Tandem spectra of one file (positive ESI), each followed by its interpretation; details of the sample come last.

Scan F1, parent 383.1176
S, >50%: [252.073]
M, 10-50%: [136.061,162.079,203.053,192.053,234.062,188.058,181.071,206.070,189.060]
Likely Theobromine, Cn1cnc2c1c(=O)[nH]c(=O)n2C (C7H8N4O2, [2M+Na]+). Class: Imidazopyrimidines. This ion alone may not settle the call. RT 57 s.
Peak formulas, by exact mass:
188.058 C8H6N5O+

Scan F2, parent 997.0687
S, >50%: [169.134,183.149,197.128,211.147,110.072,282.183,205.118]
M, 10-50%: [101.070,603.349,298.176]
Low-mass fragments fit 101.070 C4H9N2O+. No confident formula. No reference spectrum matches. RT 272 s.

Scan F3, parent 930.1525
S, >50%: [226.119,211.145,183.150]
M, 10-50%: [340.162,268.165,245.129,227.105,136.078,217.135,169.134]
No confident formula. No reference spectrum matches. RT 281 s.

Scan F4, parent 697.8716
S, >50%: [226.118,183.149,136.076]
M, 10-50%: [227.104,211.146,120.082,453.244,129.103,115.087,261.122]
Low-mass fragments fit 120.082 C8H10N+, 115.087 C5H11N2O+. No confident formula. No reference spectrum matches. RT 282 s.

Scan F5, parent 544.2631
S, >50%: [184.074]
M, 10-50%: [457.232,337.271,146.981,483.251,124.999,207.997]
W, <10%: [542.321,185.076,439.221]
Best ion formula, uncertain: C24H44NNaO9P+. This ion alone may not settle the call. RT 382 s.
Peak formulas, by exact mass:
146.981 C2H5NaO4P+
439.221 C21H37NaO6P+
483.251 C23H41NaO7P+ (loss of CH3NO2)

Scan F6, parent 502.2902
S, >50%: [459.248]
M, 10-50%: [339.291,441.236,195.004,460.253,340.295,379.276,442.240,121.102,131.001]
Ion C23H46NNaO7P+, likely [M+Na]+ of C23H46NO7P; structure open. Class: Glycerophospholipids. RT 406 s.
Peak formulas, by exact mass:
121.102 C9H13+
339.291 C21H39O3+
441.236 C21H39NaO6P+ (loss of C2H7NO)
459.248 C21H41NaO7P+ (loss of C2H5N)

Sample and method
Sample origin: Homo sapiens
Mass spectrometer: maXis
Material: breast milk
Method: RPLC positive mode, maXis impact HD
Study: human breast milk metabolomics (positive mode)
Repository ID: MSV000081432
